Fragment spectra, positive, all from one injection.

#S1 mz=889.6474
116.882 66
117.091 999 C6H13O2+
118.091 129
175.134 618
177.133 63
233.176 132
234.181 71
287.147 66 C14H23O6+
291.215 187 C15H31O5+
349.259 140 C18H37O6+
384.989 77
407.292 63 C28H39O2+
408.296 63
458.527 60
465.338 63
484.340 63
515.311 66
524.382 118
582.435 60
681.324 93
863.834 77
889.649 236 C45H93O16+ (precursor)
-> [M+H]+ of C45H92O16; best candidate, uncertain: CC(O)COC(C)COC(C)COC(C)COC(C)COC(C)COC(C)COC(C)COC(C)COC(C)COC(C)COC(C)COC(C)COC(C)COC(C)CO. A better scan would help confirm this. (p = 0.66). Observed at 6.3 min.
Candidates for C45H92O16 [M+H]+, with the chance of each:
CC(O)COC(C)COC(C)COC(C)COC(C)COC(C)COC(C)COC(C)COC(C)COC(C)COC(C)COC(C)COC(C)COC(C)COC(C)CO: 0.66
none of these: 0.34

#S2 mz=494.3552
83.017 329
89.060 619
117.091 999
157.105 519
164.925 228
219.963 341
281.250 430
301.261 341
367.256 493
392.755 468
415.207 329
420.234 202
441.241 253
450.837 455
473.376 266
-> Fragments with one fitting formula: 117.091 C6H13O2+, 89.060 C4H9O2+. Often a marker: 89.060 (polyethylene glycol unit); isomers are possible. Observed at 6.6 min.

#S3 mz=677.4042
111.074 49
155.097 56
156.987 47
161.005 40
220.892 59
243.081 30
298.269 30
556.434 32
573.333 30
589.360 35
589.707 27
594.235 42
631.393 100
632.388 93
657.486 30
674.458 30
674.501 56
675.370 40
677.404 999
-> Ion formula probably C32H62NaO13+. Another ion of the same compound would help confirm this. Observed at 6.2 min.

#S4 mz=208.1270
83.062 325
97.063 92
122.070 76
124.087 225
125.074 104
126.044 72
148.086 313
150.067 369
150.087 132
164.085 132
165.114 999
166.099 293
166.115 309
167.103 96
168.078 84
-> Ion formula C10H15N4O+; adduct and structure open. What was isolated is the M+1 isotope of that ion. Observed at 9.6 min.

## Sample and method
MS platform: maXis
Study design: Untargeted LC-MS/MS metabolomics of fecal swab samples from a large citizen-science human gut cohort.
Sample metadata: run type: blank
Title: AmericanGut3K dataset
Keywords: Fecal
